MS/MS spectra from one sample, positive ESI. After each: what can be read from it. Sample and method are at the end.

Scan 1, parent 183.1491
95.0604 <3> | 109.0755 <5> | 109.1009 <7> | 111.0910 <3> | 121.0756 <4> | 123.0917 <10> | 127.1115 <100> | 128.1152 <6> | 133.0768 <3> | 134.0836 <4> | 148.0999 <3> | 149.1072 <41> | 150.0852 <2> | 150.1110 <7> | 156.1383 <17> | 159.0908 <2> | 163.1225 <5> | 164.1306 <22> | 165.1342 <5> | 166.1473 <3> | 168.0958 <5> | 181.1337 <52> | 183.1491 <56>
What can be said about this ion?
[M+H]+ of C10H18N2O, probably N-(cyanomethyl)octanamide, CCCCCCCC(=O)NCC#N. (p = 0.71). It comes off at 527 s.
Possible structures for C10H18N2O [M+H]+ (probability): N-(cyanomethyl)octanamide, CCCCCCCC(=O)NCC#N: 0.71; something else: 0.29
Peaks: m/z 183.1491 precursor; m/z 164.1306 C10H16N2+•; m/z 156.1383 C9H18NO+ (HCN lost); m/z 149.1072 C9H13N2+ (CH6O lost); m/z 127.1115 C8H15O+ from *C(=O)CCCCCCC; m/z 123.0917 C7H11N2+ (C3H8O lost); m/z 121.0756 C7H9N2+ (C3H10O lost); m/z 109.1009 C8H13+ (C2H6N2O lost); m/z 109.0755 C6H9N2+ (C4H10O lost)

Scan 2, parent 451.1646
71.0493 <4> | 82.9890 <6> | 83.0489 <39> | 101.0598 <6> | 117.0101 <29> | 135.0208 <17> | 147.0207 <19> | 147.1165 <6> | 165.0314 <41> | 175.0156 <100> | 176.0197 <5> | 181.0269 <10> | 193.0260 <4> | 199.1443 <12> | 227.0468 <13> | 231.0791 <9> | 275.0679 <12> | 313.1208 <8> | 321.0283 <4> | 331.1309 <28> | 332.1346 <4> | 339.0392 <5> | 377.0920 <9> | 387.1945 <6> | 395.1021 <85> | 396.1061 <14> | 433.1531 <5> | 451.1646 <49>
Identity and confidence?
Ion formula probably C19H33O8P2+. (p = 0.61). It comes off at 500 s.
Peaks: m/z 451.1646 precursor; m/z 433.1531 C19H31O7P2+ (H2O lost); m/z 395.1021 C15H25O8P2+ (C4H8 lost); m/z 377.0920 C15H23O7P2+ (C4H10O lost); m/z 339.0392 C11H17O8P2+; m/z 321.0283 C11H15O7P2+; m/z 313.1208 C15H22O5P+; m/z 227.0468 C10H12O4P+; m/z 181.0269 C5H10O5P+; m/z 175.0156 C6H8O4P+; m/z 165.0314 C5H10O4P+; m/z 147.1165 C11H15+; m/z 147.0207 C5H8O3P+; m/z 135.0208 C4H8O3P+; m/z 101.0598 C5H9O2+; m/z 83.0489 C5H7O+; m/z 82.9890 H4O3P+

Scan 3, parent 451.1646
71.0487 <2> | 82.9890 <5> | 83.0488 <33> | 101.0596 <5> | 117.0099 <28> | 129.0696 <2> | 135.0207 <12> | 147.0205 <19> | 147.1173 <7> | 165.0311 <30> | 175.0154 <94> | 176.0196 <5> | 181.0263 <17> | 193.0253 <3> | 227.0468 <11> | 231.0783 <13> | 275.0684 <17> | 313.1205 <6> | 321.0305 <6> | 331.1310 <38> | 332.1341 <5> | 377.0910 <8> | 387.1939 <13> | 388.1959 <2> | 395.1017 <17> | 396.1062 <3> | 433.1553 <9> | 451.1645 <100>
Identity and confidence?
Ion formula probably C19H33O8P2+. (p = 0.61). It comes off at 521 s.
Peaks: m/z 451.1645 precursor; m/z 433.1553 C19H31O7P2+ (H2O lost); m/z 395.1017 C15H25O8P2+ (C4H8 lost); m/z 377.0910 C15H23O7P2+ (C4H10O lost); m/z 321.0305 C11H15O7P2+; m/z 313.1205 C15H22O5P+; m/z 231.0783 C10H16O4P+; m/z 227.0468 C10H12O4P+; m/z 181.0263 C5H10O5P+; m/z 175.0154 C6H8O4P+; m/z 165.0311 C5H10O4P+; m/z 147.1173 C11H15+; m/z 147.0205 C5H8O3P+; m/z 135.0207 C4H8O3P+; m/z 101.0596 C5H9O2+; m/z 83.0488 C5H7O+; m/z 82.9890 H4O3P+

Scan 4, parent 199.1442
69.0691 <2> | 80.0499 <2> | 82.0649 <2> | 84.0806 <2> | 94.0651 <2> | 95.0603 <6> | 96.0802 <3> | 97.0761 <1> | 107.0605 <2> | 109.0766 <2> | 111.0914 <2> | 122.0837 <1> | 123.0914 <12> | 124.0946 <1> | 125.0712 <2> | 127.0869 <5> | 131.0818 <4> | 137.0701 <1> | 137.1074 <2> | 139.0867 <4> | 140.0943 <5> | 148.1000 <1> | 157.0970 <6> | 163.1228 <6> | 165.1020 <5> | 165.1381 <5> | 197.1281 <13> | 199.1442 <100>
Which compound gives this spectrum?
Ion formula probably C10H19N2O2+. (p = 0.76). It comes off at 521 s.
Peaks: m/z 199.1442 precursor; m/z 165.1020 C9H13N2O+ (CH6O lost); m/z 163.1228 C10H15N2+ (2 H2O lost); m/z 157.0970 C7H13N2O2+ (C3H6 lost); m/z 139.0867 C7H11N2O+ (C3H8O lost); m/z 137.1074 C8H13N2+ (C2H6O2 lost); m/z 137.0701 C7H9N2O+ (C3H10O lost); m/z 131.0818 C5H11N2O2+ (C5H8 lost); m/z 127.0869 C6H11N2O+ (C4H8O lost); m/z 125.0712 C6H9N2O+ (C4H10O lost); m/z 123.0914 C7H11N2+ (C3H8O2 lost); m/z 122.0837 C7H10N2+•; m/z 111.0914 C6H11N2+ (C4H8O2 lost); m/z 109.0766 C6H9N2+ (C4H10O2 lost); m/z 107.0605 C6H7N2+ (C4H12O2 lost); m/z 97.0761 C5H9N2+; m/z 96.0802 C6H10N+; m/z 95.0603 C5H7N2+; m/z 94.0651 C6H8N+; m/z 84.0806 C5H10N+; m/z 82.0649 C5H8N+; m/z 80.0499 C5H6N+; m/z 69.0691 C5H9+

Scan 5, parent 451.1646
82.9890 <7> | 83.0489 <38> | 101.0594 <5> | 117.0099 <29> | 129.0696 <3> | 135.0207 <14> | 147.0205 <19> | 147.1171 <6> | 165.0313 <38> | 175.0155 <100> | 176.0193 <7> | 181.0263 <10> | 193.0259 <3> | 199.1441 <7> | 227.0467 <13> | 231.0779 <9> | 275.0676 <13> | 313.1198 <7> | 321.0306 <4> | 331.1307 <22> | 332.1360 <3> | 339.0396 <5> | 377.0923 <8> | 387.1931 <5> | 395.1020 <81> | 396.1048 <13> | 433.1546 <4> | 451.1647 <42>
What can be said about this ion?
Ion formula probably C19H33O8P2+. (p = 0.61). It comes off at 498 s.
Peaks: m/z 451.1647 precursor; m/z 433.1546 C19H31O7P2+ (H2O lost); m/z 395.1020 C15H25O8P2+ (C4H8 lost); m/z 377.0923 C15H23O7P2+ (C4H10O lost); m/z 339.0396 C11H17O8P2+; m/z 313.1198 C15H22O5P+; m/z 231.0779 C10H16O4P+; m/z 227.0467 C10H12O4P+; m/z 181.0263 C5H10O5P+; m/z 175.0155 C6H8O4P+; m/z 165.0313 C5H10O4P+; m/z 147.1171 C11H15+; m/z 147.0205 C5H8O3P+; m/z 135.0207 C4H8O3P+; m/z 101.0594 C5H9O2+; m/z 83.0489 C5H7O+; m/z 82.9890 H4O3P+

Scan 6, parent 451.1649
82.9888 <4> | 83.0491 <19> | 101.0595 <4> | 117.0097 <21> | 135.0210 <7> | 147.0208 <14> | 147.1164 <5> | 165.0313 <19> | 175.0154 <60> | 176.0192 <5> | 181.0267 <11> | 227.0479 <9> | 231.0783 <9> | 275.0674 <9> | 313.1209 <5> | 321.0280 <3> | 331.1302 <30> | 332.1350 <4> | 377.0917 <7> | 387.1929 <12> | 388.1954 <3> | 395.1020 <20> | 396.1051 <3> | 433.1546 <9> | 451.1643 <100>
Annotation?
Ion formula probably C19H33O8P2+. (p = 0.61). It comes off at 518 s.
Peaks: m/z 451.1643 precursor; m/z 433.1546 C19H31O7P2+ (H2O lost); m/z 395.1020 C15H25O8P2+ (C4H8 lost); m/z 377.0917 C15H23O7P2+ (C4H10O lost); m/z 321.0280 C11H15O7P2+; m/z 313.1209 C15H22O5P+; m/z 231.0783 C10H16O4P+; m/z 181.0267 C5H10O5P+; m/z 175.0154 C6H8O4P+; m/z 165.0313 C5H10O4P+; m/z 147.1164 C11H15+; m/z 147.0208 C5H8O3P+; m/z 135.0210 C4H8O3P+; m/z 101.0595 C5H9O2+; m/z 83.0491 C5H7O+; m/z 82.9888 H4O3P+

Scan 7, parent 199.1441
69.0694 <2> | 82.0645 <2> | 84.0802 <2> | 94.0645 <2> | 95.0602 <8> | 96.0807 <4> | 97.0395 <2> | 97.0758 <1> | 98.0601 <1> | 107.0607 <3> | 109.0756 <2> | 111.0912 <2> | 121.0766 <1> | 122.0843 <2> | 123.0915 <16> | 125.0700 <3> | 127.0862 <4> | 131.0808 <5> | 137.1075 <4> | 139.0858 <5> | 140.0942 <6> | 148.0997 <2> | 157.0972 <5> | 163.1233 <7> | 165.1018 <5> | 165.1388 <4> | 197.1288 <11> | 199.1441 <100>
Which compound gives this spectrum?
Ion formula probably C10H19N2O2+. (p = 0.76). It comes off at 507 s.
Peaks: m/z 199.1441 precursor; m/z 165.1018 C9H13N2O+ (CH6O lost); m/z 163.1233 C10H15N2+ (2 H2O lost); m/z 157.0972 C7H13N2O2+ (C3H6 lost); m/z 148.0997 C9H12N2+•; m/z 139.0858 C7H11N2O+ (C3H8O lost); m/z 137.1075 C8H13N2+ (C2H6O2 lost); m/z 131.0808 C5H11N2O2+ (C5H8 lost); m/z 127.0862 C6H11N2O+ (C4H8O lost); m/z 125.0700 C6H9N2O+ (C4H10O lost); m/z 123.0915 C7H11N2+ (C3H8O2 lost); m/z 122.0843 C7H10N2+•; m/z 121.0766 C7H9N2+ (C3H10O2 lost); m/z 111.0912 C6H11N2+ (C4H8O2 lost); m/z 109.0756 C6H9N2+ (C4H10O2 lost); m/z 107.0607 C6H7N2+ (C4H12O2 lost); m/z 98.0601 C5H8NO+; m/z 97.0758 C5H9N2+; m/z 97.0395 C4H5N2O+; m/z 96.0807 C6H10N+; m/z 95.0602 C5H7N2+; m/z 94.0645 C6H8N+; m/z 84.0802 C5H10N+; m/z 82.0645 C5H8N+; m/z 69.0694 C5H9+

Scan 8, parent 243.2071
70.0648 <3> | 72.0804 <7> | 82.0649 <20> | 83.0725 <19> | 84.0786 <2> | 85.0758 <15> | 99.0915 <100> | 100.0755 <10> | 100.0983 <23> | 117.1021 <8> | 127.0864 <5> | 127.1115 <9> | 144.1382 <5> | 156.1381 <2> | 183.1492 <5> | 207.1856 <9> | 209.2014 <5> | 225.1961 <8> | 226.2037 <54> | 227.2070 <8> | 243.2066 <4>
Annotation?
Ion formula probably C13H27N2O2+. (p = 0.75). It comes off at 526 s.
Peaks: m/z 243.2066 precursor; m/z 225.1961 C13H25N2O+ (H2O lost); m/z 207.1856 C13H23N2+ (2 H2O lost); m/z 183.1492 C10H19N2O+ (C3H8O lost); m/z 144.1382 C8H18NO+ (C5H9NO lost); m/z 127.1115 C8H15O+; m/z 127.0864 C6H11N2O+; m/z 117.1021 C5H13N2O+; m/z 100.0755 C5H10NO+; m/z 99.0915 C5H11N2+; m/z 85.0758 C4H9N2+; m/z 82.0649 C5H8N+; m/z 72.0804 C4H10N+

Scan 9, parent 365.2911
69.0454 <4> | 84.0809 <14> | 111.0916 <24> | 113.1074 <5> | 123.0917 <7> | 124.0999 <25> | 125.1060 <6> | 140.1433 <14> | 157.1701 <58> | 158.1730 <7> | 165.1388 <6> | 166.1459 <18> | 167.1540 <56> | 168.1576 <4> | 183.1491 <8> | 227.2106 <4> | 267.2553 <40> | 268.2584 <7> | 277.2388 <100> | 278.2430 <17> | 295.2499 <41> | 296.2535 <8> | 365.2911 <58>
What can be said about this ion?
[2M+H]+ of C10H18N2O; best candidate, uncertain: N-(cyanomethyl)octanamide, CCCCCCCC(=O)NCC#N. Another ion of the same compound would help confirm this. (p = 0.59). It comes off at 521 s.
Peaks: m/z 365.2911 precursor; m/z 295.2499 C16H31N4O+ (C4H6O lost); m/z 277.2388 C16H29N4+ (C4H8O2 lost); m/z 183.1491 C10H19N2O+; m/z 167.1540 C10H19N2+; m/z 165.1388 C10H17N2+; m/z 157.1701 C9H21N2+; m/z 140.1433 C9H18N+; m/z 123.0917 C7H11N2+; m/z 113.1074 C6H13N2+; m/z 111.0916 C6H11N2+; m/z 84.0809 C5H10N+

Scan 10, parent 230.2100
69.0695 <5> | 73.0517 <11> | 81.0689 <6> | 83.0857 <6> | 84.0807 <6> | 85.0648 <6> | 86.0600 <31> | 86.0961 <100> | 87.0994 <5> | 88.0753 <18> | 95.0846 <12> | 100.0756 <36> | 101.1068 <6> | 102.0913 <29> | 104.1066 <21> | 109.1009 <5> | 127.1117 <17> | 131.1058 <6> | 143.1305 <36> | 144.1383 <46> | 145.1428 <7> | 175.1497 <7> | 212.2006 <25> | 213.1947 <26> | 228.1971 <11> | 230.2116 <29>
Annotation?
C13H28NO2+; most likely C13H27NO2 as [M+H]+. No structure assigned. (p = 0.83). It comes off at 499 s.
Peaks: m/z 230.2116 precursor; m/z 212.2006 C13H26NO+ (H2O lost); m/z 144.1383 C8H18NO+ (C5H10O lost); m/z 131.1058 C7H15O2+ (C6H13N lost); m/z 127.1117 C8H15O+; m/z 109.1009 C8H13+; m/z 104.1066 C5H14NO+; m/z 102.0913 C5H12NO+; m/z 100.0756 C5H10NO+; m/z 95.0846 C7H11+; m/z 88.0753 C4H10NO+; m/z 86.0961 C5H12N+; m/z 86.0600 C4H8NO+; m/z 85.0648 C5H9O+; m/z 84.0807 C5H10N+; m/z 83.0857 C6H11+; m/z 81.0689 C6H9+; m/z 69.0695 C5H9+

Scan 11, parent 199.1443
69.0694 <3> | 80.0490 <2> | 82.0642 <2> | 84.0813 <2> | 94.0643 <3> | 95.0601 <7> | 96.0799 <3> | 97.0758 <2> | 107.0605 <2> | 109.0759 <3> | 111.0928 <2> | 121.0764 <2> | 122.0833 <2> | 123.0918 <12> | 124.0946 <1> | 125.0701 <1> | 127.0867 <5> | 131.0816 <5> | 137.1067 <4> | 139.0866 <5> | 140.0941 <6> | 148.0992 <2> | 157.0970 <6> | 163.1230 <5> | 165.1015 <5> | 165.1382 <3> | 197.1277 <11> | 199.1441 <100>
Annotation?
Ion formula probably C10H19N2O2+. (p = 0.76). It comes off at 519 s.
Peaks: m/z 199.1441 precursor; m/z 165.1015 C9H13N2O+ (CH6O lost); m/z 163.1230 C10H15N2+ (2 H2O lost); m/z 157.0970 C7H13N2O2+ (C3H6 lost); m/z 148.0992 C9H12N2+•; m/z 139.0866 C7H11N2O+ (C3H8O lost); m/z 137.1067 C8H13N2+ (C2H6O2 lost); m/z 131.0816 C5H11N2O2+ (C5H8 lost); m/z 127.0867 C6H11N2O+ (C4H8O lost); m/z 125.0701 C6H9N2O+ (C4H10O lost); m/z 123.0918 C7H11N2+ (C3H8O2 lost); m/z 122.0833 C7H10N2+•; m/z 121.0764 C7H9N2+ (C3H10O2 lost); m/z 109.0759 C6H9N2+ (C4H10O2 lost); m/z 107.0605 C6H7N2+ (C4H12O2 lost); m/z 97.0758 C5H9N2+; m/z 96.0799 C6H10N+; m/z 95.0601 C5H7N2+; m/z 94.0643 C6H8N+; m/z 84.0813 C5H10N+; m/z 82.0642 C5H8N+; m/z 80.0490 C5H6N+; m/z 69.0694 C5H9+

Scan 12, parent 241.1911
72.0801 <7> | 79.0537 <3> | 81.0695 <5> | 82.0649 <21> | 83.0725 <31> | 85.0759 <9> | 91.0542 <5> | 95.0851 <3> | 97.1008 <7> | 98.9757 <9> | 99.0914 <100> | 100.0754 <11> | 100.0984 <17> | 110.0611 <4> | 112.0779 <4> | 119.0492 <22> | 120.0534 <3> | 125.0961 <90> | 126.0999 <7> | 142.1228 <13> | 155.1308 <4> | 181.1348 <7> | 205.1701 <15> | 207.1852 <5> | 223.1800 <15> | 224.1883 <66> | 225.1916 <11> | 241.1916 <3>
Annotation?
C13H25N2O2+; most likely C13H24N2O2 as [M+H]+. No structure assigned. (p = 0.85). It comes off at 517 s.
Peaks: m/z 241.1916 precursor; m/z 223.1800 C13H23N2O+ (H2O lost); m/z 205.1701 C13H21N2+ (2 H2O lost); m/z 142.1228 C8H16NO+ (C5H9NO lost); m/z 125.0961 C8H13O+; m/z 119.0492 C8H7O+; m/z 100.0754 C5H10NO+; m/z 99.0914 C5H11N2+; m/z 97.1008 C7H13+; m/z 91.0542 C7H7+; m/z 82.0649 C5H8N+; m/z 81.0695 C6H9+; m/z 72.0801 C4H10N+

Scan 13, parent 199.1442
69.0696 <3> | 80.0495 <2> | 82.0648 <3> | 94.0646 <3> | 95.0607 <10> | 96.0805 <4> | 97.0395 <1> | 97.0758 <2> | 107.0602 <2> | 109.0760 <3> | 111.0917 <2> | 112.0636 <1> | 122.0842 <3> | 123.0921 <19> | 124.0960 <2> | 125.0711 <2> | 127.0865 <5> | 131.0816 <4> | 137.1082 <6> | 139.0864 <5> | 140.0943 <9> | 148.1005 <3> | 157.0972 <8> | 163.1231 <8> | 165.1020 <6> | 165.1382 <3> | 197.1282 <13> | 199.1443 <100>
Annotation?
Ion formula probably C10H19N2O2+. (p = 0.76). It comes off at 505 s.
Peaks: m/z 199.1443 precursor; m/z 165.1020 C9H13N2O+ (CH6O lost); m/z 163.1231 C10H15N2+ (2 H2O lost); m/z 157.0972 C7H13N2O2+ (C3H6 lost); m/z 139.0864 C7H11N2O+ (C3H8O lost); m/z 137.1082 C8H13N2+ (C2H6O2 lost); m/z 131.0816 C5H11N2O2+ (C5H8 lost); m/z 127.0865 C6H11N2O+ (C4H8O lost); m/z 125.0711 C6H9N2O+ (C4H10O lost); m/z 123.0921 C7H11N2+ (C3H8O2 lost); m/z 122.0842 C7H10N2+•; m/z 111.0917 C6H11N2+ (C4H8O2 lost); m/z 109.0760 C6H9N2+ (C4H10O2 lost); m/z 107.0602 C6H7N2+ (C4H12O2 lost); m/z 97.0758 C5H9N2+; m/z 97.0395 C4H5N2O+; m/z 96.0805 C6H10N+; m/z 95.0607 C5H7N2+; m/z 94.0646 C6H8N+; m/z 82.0648 C5H8N+; m/z 80.0495 C5H6N+; m/z 69.0696 C5H9+

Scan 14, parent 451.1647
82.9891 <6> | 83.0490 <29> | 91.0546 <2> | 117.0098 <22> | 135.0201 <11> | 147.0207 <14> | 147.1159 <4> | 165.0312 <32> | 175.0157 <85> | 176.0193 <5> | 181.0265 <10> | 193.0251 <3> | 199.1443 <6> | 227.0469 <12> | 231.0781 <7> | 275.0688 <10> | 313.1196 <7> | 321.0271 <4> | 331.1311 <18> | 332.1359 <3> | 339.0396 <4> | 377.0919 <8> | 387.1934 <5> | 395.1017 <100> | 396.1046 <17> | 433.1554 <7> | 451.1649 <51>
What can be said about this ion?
Ion formula probably C19H33O8P2+. (p = 0.61). It comes off at 497 s.
Peaks: m/z 451.1649 precursor; m/z 433.1554 C19H31O7P2+ (H2O lost); m/z 395.1017 C15H25O8P2+ (C4H8 lost); m/z 377.0919 C15H23O7P2+ (C4H10O lost); m/z 321.0271 C11H15O7P2+; m/z 313.1196 C15H22O5P+; m/z 231.0781 C10H16O4P+; m/z 227.0469 C10H12O4P+; m/z 181.0265 C5H10O5P+; m/z 175.0157 C6H8O4P+; m/z 165.0312 C5H10O4P+; m/z 147.0207 C5H8O3P+; m/z 135.0201 C4H8O3P+; m/z 83.0490 C5H7O+; m/z 82.9891 H4O3P+

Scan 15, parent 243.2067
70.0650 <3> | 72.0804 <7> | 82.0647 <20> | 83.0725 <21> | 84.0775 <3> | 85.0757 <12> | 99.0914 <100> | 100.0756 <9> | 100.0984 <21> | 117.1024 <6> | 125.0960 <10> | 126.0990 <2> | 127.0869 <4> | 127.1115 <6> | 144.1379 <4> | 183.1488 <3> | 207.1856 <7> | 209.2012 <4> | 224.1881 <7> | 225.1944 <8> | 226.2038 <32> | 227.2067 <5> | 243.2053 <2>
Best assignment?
Ion formula probably C13H27N2O2+. (p = 0.75). It comes off at 523 s.
Peaks: m/z 243.2053 precursor; m/z 207.1856 C13H23N2+ (2 H2O lost); m/z 144.1379 C8H18NO+ (C5H9NO lost); m/z 127.1115 C8H15O+; m/z 125.0960 C8H13O+; m/z 117.1024 C5H13N2O+; m/z 100.0756 C5H10NO+; m/z 99.0914 C5H11N2+; m/z 85.0757 C4H9N2+; m/z 82.0647 C5H8N+; m/z 72.0804 C4H10N+

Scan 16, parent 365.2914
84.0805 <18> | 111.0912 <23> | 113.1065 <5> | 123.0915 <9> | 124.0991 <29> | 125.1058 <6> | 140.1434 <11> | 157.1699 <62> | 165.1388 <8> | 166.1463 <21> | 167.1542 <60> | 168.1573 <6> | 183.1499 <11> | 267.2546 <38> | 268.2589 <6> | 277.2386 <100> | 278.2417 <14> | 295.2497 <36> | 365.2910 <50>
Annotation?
By mass alone: 167.1542 C10H19N2+, 165.1388 C10H17N2+, 157.1699 C9H21N2+, 140.1434 C9H18N+, 123.0915 C7H11N2+, 113.1065 C6H13N2+, 111.0912 C6H11N2+, 84.0805 C5H10N+. Often a marker: 84.0805 (lysine or pipecolate immonium); isomers are possible. Tentative formulas, best first: C20H37N4O2+ (score 0.45, explains 87%). It comes off at 520 s.

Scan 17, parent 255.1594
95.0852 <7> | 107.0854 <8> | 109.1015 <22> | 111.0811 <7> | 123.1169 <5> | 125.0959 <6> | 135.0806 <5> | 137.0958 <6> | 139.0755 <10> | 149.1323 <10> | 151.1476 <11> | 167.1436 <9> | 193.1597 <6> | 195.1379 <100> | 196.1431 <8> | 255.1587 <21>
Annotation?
C14H23O4+; most likely C14H22O4 as [M+H]+. No structure assigned. (p = 0.90). It comes off at 497 s.
Peaks: m/z 255.1587 precursor; m/z 195.1379 C12H19O2+ (C2H4O2 lost); m/z 193.1597 C13H21O+ (CH2O3 lost); m/z 167.1436 C11H19O+ (C3H4O3 lost); m/z 151.1476 C11H19+; m/z 149.1323 C11H17+; m/z 139.0755 C8H11O2+; m/z 137.0958 C9H13O+; m/z 135.0806 C9H11O+; m/z 125.0959 C8H13O+; m/z 123.1169 C9H15+; m/z 111.0811 C7H11O+; m/z 109.1015 C8H13+; m/z 107.0854 C8H11+; m/z 95.0852 C7H11+

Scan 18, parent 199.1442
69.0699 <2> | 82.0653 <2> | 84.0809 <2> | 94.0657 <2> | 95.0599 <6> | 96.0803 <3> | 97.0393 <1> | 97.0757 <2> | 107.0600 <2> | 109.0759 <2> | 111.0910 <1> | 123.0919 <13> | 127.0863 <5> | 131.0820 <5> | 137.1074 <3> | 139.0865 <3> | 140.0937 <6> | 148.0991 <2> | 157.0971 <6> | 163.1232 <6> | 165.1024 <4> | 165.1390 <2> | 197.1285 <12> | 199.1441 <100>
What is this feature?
Ion formula probably C10H19N2O2+. (p = 0.76). It comes off at 508 s.
Peaks: m/z 199.1441 precursor; m/z 165.1024 C9H13N2O+ (CH6O lost); m/z 163.1232 C10H15N2+ (2 H2O lost); m/z 157.0971 C7H13N2O2+ (C3H6 lost); m/z 148.0991 C9H12N2+•; m/z 139.0865 C7H11N2O+ (C3H8O lost); m/z 137.1074 C8H13N2+ (C2H6O2 lost); m/z 131.0820 C5H11N2O2+ (C5H8 lost); m/z 127.0863 C6H11N2O+ (C4H8O lost); m/z 123.0919 C7H11N2+ (C3H8O2 lost); m/z 111.0910 C6H11N2+ (C4H8O2 lost); m/z 109.0759 C6H9N2+ (C4H10O2 lost); m/z 107.0600 C6H7N2+ (C4H12O2 lost); m/z 97.0757 C5H9N2+; m/z 97.0393 C4H5N2O+; m/z 96.0803 C6H10N+; m/z 95.0599 C5H7N2+; m/z 94.0657 C6H8N+; m/z 84.0809 C5H10N+; m/z 82.0653 C5H8N+; m/z 69.0699 C5H9+

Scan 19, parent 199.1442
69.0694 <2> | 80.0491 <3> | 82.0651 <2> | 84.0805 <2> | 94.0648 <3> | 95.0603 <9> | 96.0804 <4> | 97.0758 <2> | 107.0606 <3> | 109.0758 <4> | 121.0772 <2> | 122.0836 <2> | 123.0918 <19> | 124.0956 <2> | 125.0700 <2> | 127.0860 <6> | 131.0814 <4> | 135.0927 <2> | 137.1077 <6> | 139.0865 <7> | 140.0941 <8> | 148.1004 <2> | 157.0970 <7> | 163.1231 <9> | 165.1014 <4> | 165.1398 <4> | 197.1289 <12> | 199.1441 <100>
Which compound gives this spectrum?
Ion formula probably C10H19N2O2+. (p = 0.76). It comes off at 493 s.
Peaks: m/z 199.1441 precursor; m/z 165.1014 C9H13N2O+ (CH6O lost); m/z 163.1231 C10H15N2+ (2 H2O lost); m/z 157.0970 C7H13N2O2+ (C3H6 lost); m/z 148.1004 C9H12N2+•; m/z 139.0865 C7H11N2O+ (C3H8O lost); m/z 137.1077 C8H13N2+ (C2H6O2 lost); m/z 131.0814 C5H11N2O2+ (C5H8 lost); m/z 127.0860 C6H11N2O+ (C4H8O lost); m/z 125.0700 C6H9N2O+ (C4H10O lost); m/z 123.0918 C7H11N2+ (C3H8O2 lost); m/z 109.0758 C6H9N2+ (C4H10O2 lost); m/z 107.0606 C6H7N2+ (C4H12O2 lost); m/z 97.0758 C5H9N2+; m/z 96.0804 C6H10N+; m/z 95.0603 C5H7N2+; m/z 94.0648 C6H8N+; m/z 84.0805 C5H10N+; m/z 82.0651 C5H8N+; m/z 80.0491 C5H6N+; m/z 69.0694 C5H9+

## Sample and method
Species: Burkholderia cenocepacia
Acquired on: impact II
Preparation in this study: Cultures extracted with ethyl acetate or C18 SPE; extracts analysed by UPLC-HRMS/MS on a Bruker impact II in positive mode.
Sample metadata: strain: K56-2; medium: M9 minimal medium; method: positive mode, impact II; extract: ethyl acetate; genotype: wild type
Dataset: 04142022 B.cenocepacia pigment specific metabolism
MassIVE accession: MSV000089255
